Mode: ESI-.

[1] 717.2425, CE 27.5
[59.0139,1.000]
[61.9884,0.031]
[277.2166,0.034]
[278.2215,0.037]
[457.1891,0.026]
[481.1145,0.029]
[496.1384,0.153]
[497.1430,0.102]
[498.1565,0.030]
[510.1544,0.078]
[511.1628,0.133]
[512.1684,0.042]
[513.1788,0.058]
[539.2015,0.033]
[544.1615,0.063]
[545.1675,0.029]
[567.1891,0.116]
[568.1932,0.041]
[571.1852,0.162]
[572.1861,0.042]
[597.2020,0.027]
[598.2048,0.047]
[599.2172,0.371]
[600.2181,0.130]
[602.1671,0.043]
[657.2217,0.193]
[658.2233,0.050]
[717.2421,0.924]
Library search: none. Formula candidates: C37H41N4O7S2-, score 0.08. Losses from the precursor: C2H4O2 to 657.2217, C6H10O4 to 571.1852. Low-mass fragments fit 59.0139 C2H3O2-.

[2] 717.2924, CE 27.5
[61.9883,0.053]
[119.0504,0.011]
[121.0297,1.000] C7H5O2-
[122.0330,0.032]
[125.0245,0.033]
[147.0450,0.059] C9H7O2-
[171.1030,0.015]
[191.0352,0.928] C10H7O4-
[192.0386,0.058]
[209.1193,0.018]
[225.1135,0.010]
[525.2507,0.014]
Tentative composition C40H45O12-.

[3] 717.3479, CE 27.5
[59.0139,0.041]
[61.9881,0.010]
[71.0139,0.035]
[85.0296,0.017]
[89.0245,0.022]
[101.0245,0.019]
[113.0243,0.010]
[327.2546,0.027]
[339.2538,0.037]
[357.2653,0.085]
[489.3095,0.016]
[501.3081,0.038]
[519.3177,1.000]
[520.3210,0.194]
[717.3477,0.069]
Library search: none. Formula candidates: C38H53O13-, score 0.35.

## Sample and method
Source given for the study: Schisandra chinensis
Mass spectrometer: Q Exactive
Dataset: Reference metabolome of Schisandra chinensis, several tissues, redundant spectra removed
